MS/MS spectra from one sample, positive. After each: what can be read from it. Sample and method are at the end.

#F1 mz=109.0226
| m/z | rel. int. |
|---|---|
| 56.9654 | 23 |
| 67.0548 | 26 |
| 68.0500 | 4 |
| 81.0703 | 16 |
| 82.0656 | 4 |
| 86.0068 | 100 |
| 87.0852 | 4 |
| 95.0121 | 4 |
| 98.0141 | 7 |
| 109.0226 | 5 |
No formula scored well. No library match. RT 304 s.

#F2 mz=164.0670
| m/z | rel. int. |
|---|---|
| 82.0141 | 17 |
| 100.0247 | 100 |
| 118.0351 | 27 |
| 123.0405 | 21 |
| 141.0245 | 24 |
Probably not a sample metabolite as such: magnesium adduct ion, MgC6H10N3O+. RT 314 s.

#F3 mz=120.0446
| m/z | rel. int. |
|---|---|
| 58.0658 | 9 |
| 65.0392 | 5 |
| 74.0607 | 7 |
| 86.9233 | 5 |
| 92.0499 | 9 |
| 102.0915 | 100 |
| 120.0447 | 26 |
Small ions: 92.0499 C6H6N+, 65.0392 C5H5+, 58.0658 C3H8N+. No formula scored well. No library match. RT 315 s.

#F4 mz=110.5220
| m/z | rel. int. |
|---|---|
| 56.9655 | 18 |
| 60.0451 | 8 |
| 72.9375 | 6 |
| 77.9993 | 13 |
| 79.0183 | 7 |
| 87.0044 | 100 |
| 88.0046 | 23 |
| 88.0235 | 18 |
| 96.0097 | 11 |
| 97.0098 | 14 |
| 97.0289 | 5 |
No formula scored well. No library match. RT 304 s.

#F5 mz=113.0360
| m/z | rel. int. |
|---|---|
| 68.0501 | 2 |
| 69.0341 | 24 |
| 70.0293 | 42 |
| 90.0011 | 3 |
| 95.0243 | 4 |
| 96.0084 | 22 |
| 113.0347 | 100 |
Tentatively Uracil, O=c1cc[nH]c(=O)[nH]1 (C4H4N2O2, [M+H]+). RT 308 s.
Possible structures for C4H4N2O2 [M+H]+ (probability): Uracil, O=c1cc[nH]c(=O)[nH]1, p=0.52; not listed, p=0.48
Peak formulas, by exact mass: 70.0293 = C3H4NO+ (HNCO lost); 95.0243 = C4H3N2O+ (H2O lost); 96.0084 = C4H2NO2+ (NH3 lost); 113.0347 = precursor

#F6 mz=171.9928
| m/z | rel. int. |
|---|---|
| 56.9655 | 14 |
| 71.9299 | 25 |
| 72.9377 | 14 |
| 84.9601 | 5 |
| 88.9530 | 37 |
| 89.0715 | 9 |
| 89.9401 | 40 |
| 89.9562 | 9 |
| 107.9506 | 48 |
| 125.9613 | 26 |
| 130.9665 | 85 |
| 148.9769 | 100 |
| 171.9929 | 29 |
Reads as inorganic or metal-containing ion. RT 311 s.

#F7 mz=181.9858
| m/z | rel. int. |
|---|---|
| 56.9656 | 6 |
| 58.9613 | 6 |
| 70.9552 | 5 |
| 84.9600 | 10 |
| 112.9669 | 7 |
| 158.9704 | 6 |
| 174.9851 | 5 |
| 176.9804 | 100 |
Reads as inorganic or metal-containing ion. RT 314 s.

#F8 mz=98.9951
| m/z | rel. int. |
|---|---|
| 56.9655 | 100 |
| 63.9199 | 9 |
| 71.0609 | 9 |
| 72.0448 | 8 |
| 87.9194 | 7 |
Reads as inorganic or metal-containing ion. This scan alone may not settle the call. RT 311 s.

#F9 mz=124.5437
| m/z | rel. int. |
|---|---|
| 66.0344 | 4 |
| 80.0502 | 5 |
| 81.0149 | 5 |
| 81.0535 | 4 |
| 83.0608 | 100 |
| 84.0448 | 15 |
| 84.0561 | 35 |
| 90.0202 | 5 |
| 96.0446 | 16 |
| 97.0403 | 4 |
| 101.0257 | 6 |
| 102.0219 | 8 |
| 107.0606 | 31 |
No formula scored well. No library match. RT 304 s.

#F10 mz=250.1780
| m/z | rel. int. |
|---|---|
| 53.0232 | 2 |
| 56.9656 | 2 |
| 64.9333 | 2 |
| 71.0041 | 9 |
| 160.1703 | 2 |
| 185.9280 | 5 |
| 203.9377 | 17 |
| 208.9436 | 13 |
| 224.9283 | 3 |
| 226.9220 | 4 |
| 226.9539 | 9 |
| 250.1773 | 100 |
Reads as inorganic or metal-containing ion. RT 306 s.

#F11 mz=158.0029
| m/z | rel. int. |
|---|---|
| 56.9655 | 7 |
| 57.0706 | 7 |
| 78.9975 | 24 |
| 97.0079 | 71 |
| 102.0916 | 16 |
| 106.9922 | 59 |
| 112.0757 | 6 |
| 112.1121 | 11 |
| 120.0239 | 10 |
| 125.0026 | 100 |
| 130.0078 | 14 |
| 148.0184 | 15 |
Mass differences fit CO to 130.0078. No formula scored well. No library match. RT 308 s.

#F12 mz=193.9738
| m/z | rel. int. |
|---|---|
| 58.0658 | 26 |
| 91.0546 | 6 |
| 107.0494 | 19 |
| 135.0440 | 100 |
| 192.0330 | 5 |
No formula scored well. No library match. RT 311 s.

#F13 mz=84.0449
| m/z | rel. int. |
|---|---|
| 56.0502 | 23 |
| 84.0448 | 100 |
Ion C4H6NO+, likely [M+H]+ of C4H5NO; structure open. This scan alone may not settle the call. RT 307 s.
Peak formulas, by exact mass: 56.0502 = C3H6N+ (CO lost); 84.0448 = precursor

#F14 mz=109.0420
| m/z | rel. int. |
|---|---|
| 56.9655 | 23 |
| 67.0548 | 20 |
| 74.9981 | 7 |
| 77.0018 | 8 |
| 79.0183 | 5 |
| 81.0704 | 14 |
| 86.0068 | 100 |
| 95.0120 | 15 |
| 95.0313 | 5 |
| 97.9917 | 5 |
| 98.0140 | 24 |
No formula scored well. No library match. RT 309 s.

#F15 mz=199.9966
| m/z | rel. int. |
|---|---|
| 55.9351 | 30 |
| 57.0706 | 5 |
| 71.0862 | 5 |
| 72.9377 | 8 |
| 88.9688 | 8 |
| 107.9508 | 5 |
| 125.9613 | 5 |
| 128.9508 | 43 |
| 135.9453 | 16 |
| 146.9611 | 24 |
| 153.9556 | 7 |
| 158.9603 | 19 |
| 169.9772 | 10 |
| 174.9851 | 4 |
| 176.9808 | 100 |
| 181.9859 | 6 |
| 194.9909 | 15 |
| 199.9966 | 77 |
Reads as inorganic or metal-containing ion. RT 316 s.

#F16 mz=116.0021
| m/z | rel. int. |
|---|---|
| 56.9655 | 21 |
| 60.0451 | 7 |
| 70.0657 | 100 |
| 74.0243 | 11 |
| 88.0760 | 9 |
No formula scored well. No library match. RT 312 s.

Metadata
Acquired on: Q Exactive Plus
Method: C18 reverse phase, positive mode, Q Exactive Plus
Material: backyard soil
Extract: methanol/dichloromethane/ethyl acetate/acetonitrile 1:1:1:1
State: OK
Setting: city: Norman
Data set: Universtiy of Oklahoma USA soils 2019
